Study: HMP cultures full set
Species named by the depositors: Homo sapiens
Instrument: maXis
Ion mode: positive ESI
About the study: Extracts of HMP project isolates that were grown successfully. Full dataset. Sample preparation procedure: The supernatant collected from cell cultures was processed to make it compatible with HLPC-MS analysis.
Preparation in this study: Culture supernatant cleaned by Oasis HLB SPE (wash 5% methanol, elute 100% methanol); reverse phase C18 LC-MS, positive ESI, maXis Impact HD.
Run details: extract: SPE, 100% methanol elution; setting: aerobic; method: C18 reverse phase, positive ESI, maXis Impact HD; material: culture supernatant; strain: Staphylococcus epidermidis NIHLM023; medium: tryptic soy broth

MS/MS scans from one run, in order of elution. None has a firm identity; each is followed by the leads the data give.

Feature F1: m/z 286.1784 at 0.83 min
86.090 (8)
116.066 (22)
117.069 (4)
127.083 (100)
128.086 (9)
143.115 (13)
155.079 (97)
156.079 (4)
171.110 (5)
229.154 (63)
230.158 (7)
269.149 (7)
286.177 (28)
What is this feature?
Ion formula probably C13H24N3O4+. A better scan would help confirm this.

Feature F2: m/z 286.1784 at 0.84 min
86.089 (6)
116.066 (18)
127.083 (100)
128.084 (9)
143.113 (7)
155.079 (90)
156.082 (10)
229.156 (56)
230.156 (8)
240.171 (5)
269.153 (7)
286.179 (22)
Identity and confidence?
Ion formula probably C13H24N3O4+. A better scan would help confirm this.

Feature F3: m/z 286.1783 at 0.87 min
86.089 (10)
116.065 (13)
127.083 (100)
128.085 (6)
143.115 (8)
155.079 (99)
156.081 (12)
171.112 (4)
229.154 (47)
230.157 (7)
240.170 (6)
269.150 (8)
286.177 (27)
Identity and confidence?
Ion formula probably C13H24N3O4+. A better scan would help confirm this.

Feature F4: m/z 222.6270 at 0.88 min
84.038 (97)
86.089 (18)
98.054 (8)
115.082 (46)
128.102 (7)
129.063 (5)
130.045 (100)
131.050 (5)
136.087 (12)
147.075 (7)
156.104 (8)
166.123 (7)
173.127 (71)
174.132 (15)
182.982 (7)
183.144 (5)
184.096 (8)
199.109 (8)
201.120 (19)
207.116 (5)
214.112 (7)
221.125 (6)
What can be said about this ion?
Not annotated.

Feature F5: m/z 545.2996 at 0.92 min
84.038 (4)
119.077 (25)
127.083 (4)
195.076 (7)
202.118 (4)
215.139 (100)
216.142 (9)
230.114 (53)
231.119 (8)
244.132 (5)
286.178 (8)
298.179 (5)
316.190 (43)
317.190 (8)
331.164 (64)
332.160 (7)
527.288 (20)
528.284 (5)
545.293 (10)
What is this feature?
Ranked ion formulas (unconfirmed): C25H45N4O7S+, score 0.24. Precursor loses H2O to 527.288.

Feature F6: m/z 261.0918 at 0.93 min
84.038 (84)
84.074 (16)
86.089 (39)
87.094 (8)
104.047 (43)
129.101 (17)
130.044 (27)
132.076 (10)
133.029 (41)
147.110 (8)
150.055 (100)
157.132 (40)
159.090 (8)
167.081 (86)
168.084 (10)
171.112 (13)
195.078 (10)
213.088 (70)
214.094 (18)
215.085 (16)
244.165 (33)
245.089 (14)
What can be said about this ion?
Ion formula probably C10H17N2O4S+. This spectrum alone may not be enough to confirm it.

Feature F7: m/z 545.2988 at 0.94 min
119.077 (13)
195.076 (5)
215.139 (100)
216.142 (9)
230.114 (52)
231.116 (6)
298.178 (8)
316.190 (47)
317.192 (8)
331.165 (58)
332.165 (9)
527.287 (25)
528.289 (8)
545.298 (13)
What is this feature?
Ranked ion formulas (unconfirmed): C25H45N4O7S+, score 0.14. Precursor loses H2O to 527.287.

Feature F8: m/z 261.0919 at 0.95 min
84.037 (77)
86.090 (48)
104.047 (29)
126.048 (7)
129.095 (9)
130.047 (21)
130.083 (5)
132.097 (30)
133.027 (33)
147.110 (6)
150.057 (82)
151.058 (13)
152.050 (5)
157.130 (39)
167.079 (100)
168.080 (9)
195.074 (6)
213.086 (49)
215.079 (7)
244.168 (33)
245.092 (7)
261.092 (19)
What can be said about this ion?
Ion formula probably C10H17N2O4S+. Much of the strong signal is not assigned to this ion.

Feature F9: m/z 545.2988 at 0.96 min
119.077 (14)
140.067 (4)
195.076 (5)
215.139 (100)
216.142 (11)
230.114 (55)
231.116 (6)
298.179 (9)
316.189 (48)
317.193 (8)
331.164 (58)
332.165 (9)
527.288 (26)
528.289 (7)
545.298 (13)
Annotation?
Ranked ion formulas (unconfirmed): C25H45N4O7S+, score 0.11. Precursor loses H2O to 527.288.

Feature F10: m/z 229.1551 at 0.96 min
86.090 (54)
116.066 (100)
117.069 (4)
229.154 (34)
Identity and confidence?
Likely formula C11H20N2O3 ([M+H]+, ion C11H21N2O3+). Much of the strong signal is not assigned to this ion.

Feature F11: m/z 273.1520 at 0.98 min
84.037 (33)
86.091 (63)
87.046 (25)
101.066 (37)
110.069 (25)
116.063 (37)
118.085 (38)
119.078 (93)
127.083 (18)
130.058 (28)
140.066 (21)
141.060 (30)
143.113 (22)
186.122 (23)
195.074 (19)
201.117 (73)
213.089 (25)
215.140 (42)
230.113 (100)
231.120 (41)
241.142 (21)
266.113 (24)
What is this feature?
By mass alone: 118.085 C5H12NO2+.

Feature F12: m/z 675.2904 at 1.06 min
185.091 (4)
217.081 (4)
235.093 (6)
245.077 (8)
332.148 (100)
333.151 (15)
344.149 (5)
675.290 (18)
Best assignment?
Ranked ion formulas (unconfirmed): C37H43N2O10+, score 0.54. Top candidate: [M+H]+ of C37H42N2O10. Assuming C37H43N2O10+: assigned ions: 344.149 C19H22NO5+, 332.148 C18H22NO5+, 245.077 C9H13N2O6+, 235.093 C8H15N2O6+, 217.081 C8H13N2O5+, 185.091 C8H13N2O3+.

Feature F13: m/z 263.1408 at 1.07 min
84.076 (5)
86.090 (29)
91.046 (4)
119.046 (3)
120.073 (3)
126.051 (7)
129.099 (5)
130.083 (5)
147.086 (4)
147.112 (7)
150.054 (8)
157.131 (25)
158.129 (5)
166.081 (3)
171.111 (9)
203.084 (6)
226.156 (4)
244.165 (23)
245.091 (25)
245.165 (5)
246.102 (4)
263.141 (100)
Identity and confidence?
Ion formula probably C11H23N2O3S+. A better scan would help confirm this. Much of the strong signal is not assigned to this ion.

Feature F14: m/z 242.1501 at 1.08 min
84.038 (41)
84.073 (6)
86.089 (39)
87.092 (6)
129.062 (7)
130.047 (19)
130.080 (7)
147.073 (14)
169.130 (7)
197.128 (80) "C10H17N2O2+ loss of CH3NO"
198.132 (12)
225.123 (100) "C11H17N2O3+ loss of NH3"
226.127 (7)
227.103 (5)
242.150 (12) "C11H20N3O3+ precursor"
Annotation?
Tentatively CC(C)CC1NC(=O)C(CCC(N)=O)NC1=O or a related isomer (C11H19N3O3, [M+H]+). Class: Carboxylic acids and derivatives. A better scan would help confirm this. Confidence 0.63.
Possible structures for C11H19N3O3 [M+H]+ (probability): 0.63 CC(C)CC1NC(=O)C(CCC(N)=O)NC1=O; 0.37 none of these

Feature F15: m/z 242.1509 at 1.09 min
84.037 (28)
84.077 (5)
86.090 (58)
141.096 (5)
169.130 (4)
197.128 (76) "C10H17N2O2+ loss of CH3NO"
198.131 (14)
225.124 (100) "C11H17N2O3+ loss of NH3"
226.123 (6)
242.152 (6) "C11H20N3O3+ precursor"
Best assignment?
Tentatively CC(C)CC1NC(=O)C(CCC(N)=O)NC1=O or a related isomer (C11H19N3O3, [M+H]+). Class: Carboxylic acids and derivatives. A better scan would help confirm this. Confidence 0.58.
Possible structures for C11H19N3O3 [M+H]+ (probability): 0.58 CC(C)CC1NC(=O)C(CCC(N)=O)NC1=O; 0.42 none of these

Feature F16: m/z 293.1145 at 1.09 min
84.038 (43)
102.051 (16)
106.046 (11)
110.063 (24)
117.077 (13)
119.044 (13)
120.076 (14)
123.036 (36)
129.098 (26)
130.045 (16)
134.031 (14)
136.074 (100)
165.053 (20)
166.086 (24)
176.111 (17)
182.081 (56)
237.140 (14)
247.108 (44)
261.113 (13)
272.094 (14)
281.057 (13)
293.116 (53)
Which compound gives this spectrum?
Precursor loses CH2O2 to 247.108.

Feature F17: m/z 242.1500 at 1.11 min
84.036 (24)
86.089 (42)
87.095 (5)
110.065 (12)
112.082 (6)
120.077 (5) "C3H10N3O2+"
129.062 (6)
129.097 (7)
141.061 (12)
156.105 (5)
169.131 (8)
170.108 (4)
175.119 (4)
180.100 (6) "C10H14NO2+ loss of CH6N2O"
186.078 (4)
197.128 (42) "C10H17N2O2+ loss of CH3NO"
198.130 (5)
213.139 (5)
225.123 (100) "C11H17N2O3+ loss of NH3"
226.120 (8)
242.149 (6) "C11H20N3O3+ precursor"
What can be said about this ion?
Tentatively CC(C)CC1NC(=O)C(CCC(N)=O)NC1=O or a related isomer (C11H19N3O3, [M+H]+). Class: Carboxylic acids and derivatives. A better scan would help confirm this. Confidence 0.61.
Possible structures for C11H19N3O3 [M+H]+ (probability): 0.61 CC(C)CC1NC(=O)C(CCC(N)=O)NC1=O; 0.39 none of these

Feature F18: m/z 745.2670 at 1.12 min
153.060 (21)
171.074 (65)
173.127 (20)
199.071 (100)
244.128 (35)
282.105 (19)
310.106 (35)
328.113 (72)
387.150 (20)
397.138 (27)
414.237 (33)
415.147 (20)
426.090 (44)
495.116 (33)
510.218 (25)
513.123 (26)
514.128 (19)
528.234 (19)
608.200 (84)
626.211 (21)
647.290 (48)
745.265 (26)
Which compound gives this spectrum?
Precursor loses H3PO4 to 647.290.

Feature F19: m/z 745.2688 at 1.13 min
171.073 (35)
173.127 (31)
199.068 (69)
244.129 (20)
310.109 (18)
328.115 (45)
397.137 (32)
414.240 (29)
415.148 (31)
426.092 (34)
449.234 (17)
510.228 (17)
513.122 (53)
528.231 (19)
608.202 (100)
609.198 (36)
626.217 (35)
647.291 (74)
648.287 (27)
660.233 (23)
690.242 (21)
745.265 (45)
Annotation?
Precursor loses H3PO4 to 647.291.

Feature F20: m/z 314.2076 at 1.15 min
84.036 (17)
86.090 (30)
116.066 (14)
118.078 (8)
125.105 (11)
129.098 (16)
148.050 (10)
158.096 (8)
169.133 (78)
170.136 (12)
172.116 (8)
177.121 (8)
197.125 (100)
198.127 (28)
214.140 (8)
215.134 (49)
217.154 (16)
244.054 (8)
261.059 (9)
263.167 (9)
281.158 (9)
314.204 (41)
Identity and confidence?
Composition C15H28N3O4+; not identified further. A better scan would help confirm this. Much of the strong signal is not assigned to this ion.

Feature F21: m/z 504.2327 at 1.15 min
84.038 (15)
84.074 (9)
86.088 (45)
132.099 (12)
133.056 (75)
197.127 (10)
198.087 (11) "C8H12N3O3+"
203.101 (28) "C8H15N2O4+"
216.096 (14) "C8H14N3O4+"
241.080 (18) "C10H13N2O5+"
243.133 (49) "C11H19N2O4+"
244.091 (100) "C9H14N3O5+"
261.141 (33)
283.096 (10) "C17H15O4+"
299.171 (11)
317.141 (11)
344.179 (19)
356.116 (9)
373.138 (45) "C19H21N2O6+"
486.224 (10)
487.200 (14) "C20H31N4O10+ loss of NH3"
504.237 (18)
Which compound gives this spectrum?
Ion formula probably C20H34N5O10+. Confidence 0.59.

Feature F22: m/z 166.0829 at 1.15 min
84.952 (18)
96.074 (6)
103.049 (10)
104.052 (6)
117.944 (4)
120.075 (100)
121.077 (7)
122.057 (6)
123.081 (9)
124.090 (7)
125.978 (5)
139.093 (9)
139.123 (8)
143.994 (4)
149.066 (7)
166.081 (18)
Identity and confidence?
Ranked ion formulas (unconfirmed): C4H12N3O4+, score 0.09.
